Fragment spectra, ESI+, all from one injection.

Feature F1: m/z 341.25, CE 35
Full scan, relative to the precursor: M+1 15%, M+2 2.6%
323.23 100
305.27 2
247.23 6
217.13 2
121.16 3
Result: Ion formula probably C20H37O2S+. This scan alone may not settle the call. Observed at 37.4 min.

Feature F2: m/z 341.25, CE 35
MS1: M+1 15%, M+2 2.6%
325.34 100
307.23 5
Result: Ion formula probably C20H37O2S+. This scan alone may not settle the call. Observed at 37.5 min.

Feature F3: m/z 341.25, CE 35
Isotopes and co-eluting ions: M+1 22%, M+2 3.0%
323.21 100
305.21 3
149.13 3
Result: Ion formula probably C20H37O2S+. This scan alone may not settle the call. Observed at 37.5 min.

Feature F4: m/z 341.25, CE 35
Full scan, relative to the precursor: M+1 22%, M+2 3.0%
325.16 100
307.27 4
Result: Ion formula probably C20H37O2S+. This scan alone may not settle the call. Observed at 37.5 min.

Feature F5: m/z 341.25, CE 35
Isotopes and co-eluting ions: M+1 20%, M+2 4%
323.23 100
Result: Ion formula probably C20H37O2S+. This scan alone may not settle the call. Observed at 37.5 min.

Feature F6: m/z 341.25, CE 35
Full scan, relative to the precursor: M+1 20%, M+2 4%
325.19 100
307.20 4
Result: Ion formula probably C20H37O2S+. This scan alone may not settle the call. Observed at 37.5 min.

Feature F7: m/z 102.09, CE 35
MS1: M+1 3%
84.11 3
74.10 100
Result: Ion formula probably C5H12NO+. This scan alone may not settle the call. Observed at 37.7 min.

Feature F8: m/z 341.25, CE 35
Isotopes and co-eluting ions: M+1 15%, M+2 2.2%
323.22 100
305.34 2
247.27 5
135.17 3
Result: Ion formula probably C20H37O2S+. This scan alone may not settle the call. Observed at 37.7 min.

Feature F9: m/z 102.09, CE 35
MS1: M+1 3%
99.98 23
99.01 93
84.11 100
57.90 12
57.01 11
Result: Ion formula probably C5H12NO+. This scan alone may not settle the call. Observed at 37.7 min.

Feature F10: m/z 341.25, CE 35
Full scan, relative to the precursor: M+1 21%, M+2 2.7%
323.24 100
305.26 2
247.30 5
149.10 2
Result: Ion formula probably C20H37O2S+. This scan alone may not settle the call. Estimated probability 0.73. Observed at 37.8 min.
Candidates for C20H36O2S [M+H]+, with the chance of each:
- 2-[(9Z,12Z)-octadeca-9,12-dienyl]sulfanylacetic acid, CCCCCC=CCC=CCCCCCCCCSCC(=O)O (11%)
- other (89%)

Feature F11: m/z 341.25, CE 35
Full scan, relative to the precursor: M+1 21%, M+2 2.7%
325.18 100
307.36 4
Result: Ion formula probably C20H37O2S+. This scan alone may not settle the call. Observed at 37.8 min.

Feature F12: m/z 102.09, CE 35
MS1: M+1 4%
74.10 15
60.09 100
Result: Ion formula probably C5H12NO+. This scan alone may not settle the call. Observed at 37.8 min.

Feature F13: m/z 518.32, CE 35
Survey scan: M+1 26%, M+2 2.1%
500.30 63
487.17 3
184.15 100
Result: Composition C26H49NO7P+; not identified further. This scan alone may not settle the call. Observed at 37.8 min.

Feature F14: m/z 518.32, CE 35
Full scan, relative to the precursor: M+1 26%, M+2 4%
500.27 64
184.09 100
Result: Composition C26H49NO7P+; not identified further. This scan alone may not settle the call. Estimated probability 0.95. Observed at 37.9 min.

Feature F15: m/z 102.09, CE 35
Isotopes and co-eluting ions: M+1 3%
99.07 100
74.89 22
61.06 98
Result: Ion formula probably C5H12NO+. This scan alone may not settle the call. Observed at 38.1 min.

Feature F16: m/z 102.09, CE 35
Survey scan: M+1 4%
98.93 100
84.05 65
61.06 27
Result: Ion formula probably C5H12NO+. This scan alone may not settle the call. Observed at 38.1 min.

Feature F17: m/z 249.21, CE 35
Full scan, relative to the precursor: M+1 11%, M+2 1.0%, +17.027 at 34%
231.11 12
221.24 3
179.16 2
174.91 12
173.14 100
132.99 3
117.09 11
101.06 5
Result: Likely inorganic or metal-containing ion. This scan alone may not settle the call. Estimated probability 0.78. Observed at 38.4 min.

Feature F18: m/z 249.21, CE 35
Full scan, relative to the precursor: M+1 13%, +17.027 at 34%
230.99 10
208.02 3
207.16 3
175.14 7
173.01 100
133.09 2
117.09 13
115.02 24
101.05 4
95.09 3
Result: Likely inorganic or metal-containing ion. This scan alone may not settle the call. Estimated probability 0.78. Observed at 38.5 min.

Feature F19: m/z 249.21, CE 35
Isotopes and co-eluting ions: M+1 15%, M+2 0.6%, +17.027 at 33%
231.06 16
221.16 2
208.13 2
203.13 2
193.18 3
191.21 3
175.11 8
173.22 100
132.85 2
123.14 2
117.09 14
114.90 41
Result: Likely inorganic or metal-containing ion. This scan alone may not settle the call. Estimated probability 0.78. Observed at 38.5 min.

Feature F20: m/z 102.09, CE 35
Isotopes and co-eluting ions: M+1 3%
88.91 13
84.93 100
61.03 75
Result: Ion formula probably C5H12NO+. This scan alone may not settle the call. Observed at 38.6 min.

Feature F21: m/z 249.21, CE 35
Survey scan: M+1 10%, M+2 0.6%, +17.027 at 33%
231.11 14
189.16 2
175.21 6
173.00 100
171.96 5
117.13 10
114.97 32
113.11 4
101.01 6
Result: Likely inorganic or metal-containing ion. This scan alone may not settle the call. Estimated probability 0.78. Observed at 38.6 min.

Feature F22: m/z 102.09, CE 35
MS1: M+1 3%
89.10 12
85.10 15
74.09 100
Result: Ion formula probably C5H12NO+. This scan alone may not settle the call. Observed at 38.6 min.

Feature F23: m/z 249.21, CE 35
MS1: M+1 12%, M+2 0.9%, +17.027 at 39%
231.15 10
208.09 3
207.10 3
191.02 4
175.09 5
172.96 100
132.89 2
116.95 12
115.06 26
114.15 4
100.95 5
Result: Likely inorganic or metal-containing ion. This scan alone may not settle the call. Estimated probability 0.78. Observed at 38.6 min.

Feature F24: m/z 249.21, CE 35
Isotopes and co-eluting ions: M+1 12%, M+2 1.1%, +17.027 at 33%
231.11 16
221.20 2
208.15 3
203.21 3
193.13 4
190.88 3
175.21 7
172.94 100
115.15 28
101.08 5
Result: Likely inorganic or metal-containing ion. This scan alone may not settle the call. Estimated probability 0.78. Observed at 38.7 min.

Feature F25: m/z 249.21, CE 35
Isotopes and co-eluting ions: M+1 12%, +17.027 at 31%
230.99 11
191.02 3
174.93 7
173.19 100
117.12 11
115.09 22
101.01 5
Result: Likely inorganic or metal-containing ion. This scan alone may not settle the call. Estimated probability 0.78. Observed at 38.7 min.

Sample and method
Listed for the study as a whole: Physcomitrium patens, blank sample
Mass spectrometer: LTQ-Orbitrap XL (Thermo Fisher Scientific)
Run details: treatment: 18O treatment; tissue: gametophore; strain: Gransden; organism: Physcomitrium patens
Project: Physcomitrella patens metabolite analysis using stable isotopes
